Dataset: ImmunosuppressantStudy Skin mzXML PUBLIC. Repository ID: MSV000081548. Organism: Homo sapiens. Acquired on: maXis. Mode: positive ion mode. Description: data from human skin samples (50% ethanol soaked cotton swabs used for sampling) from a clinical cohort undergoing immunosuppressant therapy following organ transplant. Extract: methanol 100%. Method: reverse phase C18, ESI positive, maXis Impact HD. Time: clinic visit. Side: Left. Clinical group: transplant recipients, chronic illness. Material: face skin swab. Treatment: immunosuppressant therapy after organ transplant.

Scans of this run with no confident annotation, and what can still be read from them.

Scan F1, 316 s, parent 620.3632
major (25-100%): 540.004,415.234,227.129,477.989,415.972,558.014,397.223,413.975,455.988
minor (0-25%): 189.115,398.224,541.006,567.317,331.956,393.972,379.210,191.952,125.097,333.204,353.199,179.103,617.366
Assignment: Composition C30H54NO12+; not identified further. Much of the strong signal is not assigned to this ion.

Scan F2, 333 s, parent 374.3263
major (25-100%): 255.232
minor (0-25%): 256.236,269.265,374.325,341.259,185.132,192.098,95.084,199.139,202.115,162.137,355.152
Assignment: Ion formula probably C21H44NO4+. This scan alone may not settle the call. Confidence 0.79.
Fragment ions: 374.325 C21H44NO4+ (precursor); 255.232 C16H31O2+; 185.132 C14H17+

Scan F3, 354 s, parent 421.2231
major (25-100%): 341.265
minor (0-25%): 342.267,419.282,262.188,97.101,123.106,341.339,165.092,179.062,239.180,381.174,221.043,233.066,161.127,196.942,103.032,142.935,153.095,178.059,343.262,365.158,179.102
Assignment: Tentatively 2-[2-(2-dodecoxyethoxy)ethoxy]ethyl hydrogen sulfate, CCCCCCCCCCCCOCCOCCOCCOS(=O)(=O)O or a related isomer (C18H38O7S, [M+Na]+). Likely class: Organic sulfuric acids and derivatives. This scan alone may not settle the call. Confidence 0.61.
Chance of each structure for C18H38O7S [M+Na]+: 2-[2-(2-dodecoxyethoxy)ethoxy]ethyl hydrogen sulfate, CCCCCCCCCCCCOCCOCCOCCOS(=O)(=O)O 61%; not listed 39%
Fragment ions: 365.158 C14H30NaO7S+; 341.265 C18H38NaO4+; 239.180 C13H28NaS+; 165.092 C10H13O2+; 97.101 C7H13+

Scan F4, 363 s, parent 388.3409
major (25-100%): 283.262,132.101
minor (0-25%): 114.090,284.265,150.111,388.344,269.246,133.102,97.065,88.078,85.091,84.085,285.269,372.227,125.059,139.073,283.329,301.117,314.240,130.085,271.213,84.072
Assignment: C22H46NO4+; most likely C22H45NO4 as [M+H]+. No structure assigned. Likely class: Fatty Acyls. This scan alone may not settle the call. Confidence 0.87.
Chance of each structure for C22H45NO4 [M+H]+: 2-[bis(2-hydroxyethyl)amino]ethyl hexadecanoate, CCCCCCCCCCCCCCCC(=O)OCCN(CCO)CCO 39%; not listed 61%
Fragment ions: 388.344 C22H46NO4+ (precursor); 283.262 C18H35O2+; 133.102 C10H13+; 132.101 C6H14NO2+

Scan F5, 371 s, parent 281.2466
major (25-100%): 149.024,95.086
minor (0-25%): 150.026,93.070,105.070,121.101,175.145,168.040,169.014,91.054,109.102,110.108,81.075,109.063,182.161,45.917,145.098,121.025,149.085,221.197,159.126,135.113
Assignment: Ion formula probably C18H33O2+. Much of the strong signal is not assigned to this ion.

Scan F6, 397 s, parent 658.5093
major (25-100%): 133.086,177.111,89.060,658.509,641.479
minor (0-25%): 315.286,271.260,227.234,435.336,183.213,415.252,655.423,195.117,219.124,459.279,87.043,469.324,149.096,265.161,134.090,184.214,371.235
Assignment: Tentatively C13-Alcohol-10-ethoxylate, CCCCCCCCCCCCCOCCOCCOCCOCCOCCOCCOCCOCCOCCOCCO or a related isomer (C33H68O11, [M+NH4]+). Likely class: Organooxygen compounds. Confidence 0.68.
Chance of each structure for C33H68O11 [M+NH4]+: C13-Alcohol-10-ethoxylate, CCCCCCCCCCCCCOCCOCCOCCOCCOCCOCCOCCOCCOCCOCCO 68%; CCCCCCCCOCCOCCOCCOCCOCCOCCOCCOCCOCCOCCOCCCCC 4%; CCCCCCCOCCOCCOCCOCCOCCOCCOCCOCCOCCOCCOCCCCCC 3%; not listed 25%
Fragment ions: 658.509 C33H72NO11+ (precursor); 459.279 C20H43O11+; 415.252 C18H39O10+; 219.124 C10H19O5+; 195.117 C15H15+; 149.096 C10H13O+; 133.086 C6H13O3+; 89.060 C4H9O2+

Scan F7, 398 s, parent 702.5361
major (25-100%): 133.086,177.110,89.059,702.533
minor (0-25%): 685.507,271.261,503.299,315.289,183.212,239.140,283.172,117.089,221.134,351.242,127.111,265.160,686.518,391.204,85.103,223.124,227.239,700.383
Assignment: C35H76NO12+; most likely C35H72O12 as [M+NH4]+. No structure assigned. Likely class: Organooxygen compounds. This scan alone may not settle the call. Confidence 0.87.
Chance of each structure for C35H72O12 [M+NH4]+: CCCCCCCCCCCCCOCCOCCOCCOCCOCCOCCOCCOCCOCCOCCOCCO 31%; CC(C)CCCCCCCCCCOCCOCCOCCOCCOCCOCCOCCOCCOCCOCCOCCO 6%; not listed 63%
Fragment ions: 702.533 C35H76NO12+ (precursor); 685.507 C35H73O12+; 315.289 C19H39O3+; 265.160 C19H21O+; 133.086 C6H13O3+; 127.111 C8H15O+; 89.059 C4H9O2+

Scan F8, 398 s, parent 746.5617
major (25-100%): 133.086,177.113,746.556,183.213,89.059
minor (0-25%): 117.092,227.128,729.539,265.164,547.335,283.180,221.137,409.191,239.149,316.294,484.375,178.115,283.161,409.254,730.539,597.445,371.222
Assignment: C37H80NO13+; most likely C37H76O13 as [M+NH4]+. No structure assigned. Confidence 0.74.
Chance of each structure for C37H76O13 [M+NH4]+: CCCCCCCCCCCCCOCCOCCOCCOCCOCCOCCOCCOCCOCCOCCOCCOCCO 32%; CC(C)CCCCCCCCCCOCCOCCOCCOCCOCCOCCOCCOCCOCCOCCOCCOCCO 8%; not listed 60%
Fragment ions: 746.556 C37H80NO13+ (precursor); 729.539 C37H77O13+; 547.335 C24H51O13+; 371.222 C23H31O4+; 265.164 C12H25O6+; 239.149 C10H23O6+; 227.128 C12H19O4+; 177.113 C8H17O4+; 133.086 C6H13O3+; 117.092 C6H13O2+; 89.059 C4H9O2+

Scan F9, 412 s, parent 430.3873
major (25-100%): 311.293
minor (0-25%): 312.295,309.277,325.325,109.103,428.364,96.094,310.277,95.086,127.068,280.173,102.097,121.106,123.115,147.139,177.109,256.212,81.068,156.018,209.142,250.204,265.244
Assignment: Ion formula probably C25H52NO4+. This scan alone may not settle the call. Confidence 0.74.
Fragment ions: 311.293 C20H39O2+; 95.086 C7H11+

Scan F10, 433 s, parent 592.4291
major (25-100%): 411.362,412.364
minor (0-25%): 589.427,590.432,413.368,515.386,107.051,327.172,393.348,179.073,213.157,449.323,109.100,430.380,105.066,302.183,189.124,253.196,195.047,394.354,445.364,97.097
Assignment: Ion formula probably C35H59O7+. What was isolated is the M+1 isotope of that ion. Confidence 0.80.

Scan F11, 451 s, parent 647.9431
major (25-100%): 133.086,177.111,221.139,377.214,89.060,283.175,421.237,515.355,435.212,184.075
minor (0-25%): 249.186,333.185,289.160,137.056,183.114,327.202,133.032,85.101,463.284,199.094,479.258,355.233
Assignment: By mass alone: 133.086 C6H13O3+, 89.060 C4H9O2+, 85.101 C6H13+. No confident formula. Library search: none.

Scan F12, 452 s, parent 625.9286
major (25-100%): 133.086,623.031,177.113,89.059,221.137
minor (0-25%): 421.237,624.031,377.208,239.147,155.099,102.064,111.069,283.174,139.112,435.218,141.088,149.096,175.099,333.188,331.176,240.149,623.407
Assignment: By mass alone: 139.112 C9H15O+, 133.086 C6H13O3+, 89.059 C4H9O2+. No confident formula. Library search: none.

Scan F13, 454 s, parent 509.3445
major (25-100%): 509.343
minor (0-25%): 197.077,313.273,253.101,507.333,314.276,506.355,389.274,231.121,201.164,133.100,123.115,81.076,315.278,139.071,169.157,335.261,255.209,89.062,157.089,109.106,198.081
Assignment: No confident formula. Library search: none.

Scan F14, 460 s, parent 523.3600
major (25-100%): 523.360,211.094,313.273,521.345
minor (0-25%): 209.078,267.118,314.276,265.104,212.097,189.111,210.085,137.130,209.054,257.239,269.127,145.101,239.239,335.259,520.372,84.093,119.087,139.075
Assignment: Ion formula probably C28H52NaO7+.
Fragment ions: 523.360 C28H52NaO7+ (precursor); 335.259 C21H35O3+; 313.273 C19H37O3+; 265.104 C12H18NaO5+; 211.094 C9H16NaO4+; 209.078 C9H14NaO4+; 189.111 C9H17O4+; 145.101 C11H13+; 139.075 C8H11O2+; 119.087 C9H11+

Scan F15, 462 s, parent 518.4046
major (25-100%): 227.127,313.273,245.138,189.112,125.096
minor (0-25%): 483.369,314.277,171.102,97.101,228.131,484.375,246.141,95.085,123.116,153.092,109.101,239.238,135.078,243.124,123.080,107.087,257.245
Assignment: Ion formula probably C28H56NO7+.
Fragment ions: 483.369 C28H51O6+; 313.273 C19H37O3+; 245.138 C12H21O5+; 243.124 C12H19O5+; 239.238 C16H31O+; 227.127 C12H19O4+; 189.112 C9H17O4+; 171.102 C9H15O3+; 125.096 C8H13O+; 123.116 C9H15+; 123.080 C8H11O+; 109.101 C8H13+; 97.101 C7H13+; 95.085 C7H11+

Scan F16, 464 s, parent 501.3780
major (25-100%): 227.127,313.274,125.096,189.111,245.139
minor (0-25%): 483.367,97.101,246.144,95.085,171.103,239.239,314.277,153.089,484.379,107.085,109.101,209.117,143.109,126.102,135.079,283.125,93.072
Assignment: Ion formula probably C28H53O7+.
Fragment ions: 483.367 C28H51O6+; 313.274 C19H37O3+; 245.139 C12H21O5+; 227.127 C12H19O4+; 209.117 C12H17O3+; 189.111 C9H17O4+; 171.103 C9H15O3+; 125.096 C8H13O+; 109.101 C8H13+; 107.085 C8H11+; 97.101 C7H13+; 95.085 C7H11+

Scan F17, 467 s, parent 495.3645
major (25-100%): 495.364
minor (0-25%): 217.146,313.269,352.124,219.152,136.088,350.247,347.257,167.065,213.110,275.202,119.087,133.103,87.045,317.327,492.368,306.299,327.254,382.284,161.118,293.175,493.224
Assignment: Ion formula probably C27H52NaO6+. Another ion of the same compound would help confirm this.

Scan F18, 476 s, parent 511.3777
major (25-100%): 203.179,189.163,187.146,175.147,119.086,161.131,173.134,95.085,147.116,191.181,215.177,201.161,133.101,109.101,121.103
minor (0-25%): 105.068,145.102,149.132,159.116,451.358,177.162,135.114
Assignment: Composition C33H51O4+; not identified further.

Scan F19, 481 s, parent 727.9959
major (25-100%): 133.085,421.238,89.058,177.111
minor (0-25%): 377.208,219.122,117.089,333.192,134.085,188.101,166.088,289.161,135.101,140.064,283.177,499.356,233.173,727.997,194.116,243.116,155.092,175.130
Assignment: By mass alone: 155.092 C6H11N4O+, 135.101 C6H15O3+. No confident formula. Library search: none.

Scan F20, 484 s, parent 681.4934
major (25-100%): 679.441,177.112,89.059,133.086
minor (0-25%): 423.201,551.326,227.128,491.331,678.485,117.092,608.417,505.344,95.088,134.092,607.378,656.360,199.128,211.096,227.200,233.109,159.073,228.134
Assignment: By mass alone: 117.092 C6H13O2+, 89.059 C4H9O2+. No confident formula. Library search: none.

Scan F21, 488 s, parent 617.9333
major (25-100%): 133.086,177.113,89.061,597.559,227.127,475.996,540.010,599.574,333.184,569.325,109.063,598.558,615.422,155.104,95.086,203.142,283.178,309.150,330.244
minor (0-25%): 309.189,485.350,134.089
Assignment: By mass alone: 95.086 C7H11+, 89.061 C4H9O2+. No confident formula. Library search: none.

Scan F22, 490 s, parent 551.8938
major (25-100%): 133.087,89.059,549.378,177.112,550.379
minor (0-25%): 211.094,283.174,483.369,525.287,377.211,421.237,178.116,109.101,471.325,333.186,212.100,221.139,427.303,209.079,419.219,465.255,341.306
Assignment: By mass alone: 133.087 C6H13O3+, 109.101 C8H13+, 89.059 C4H9O2+. No confident formula. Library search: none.
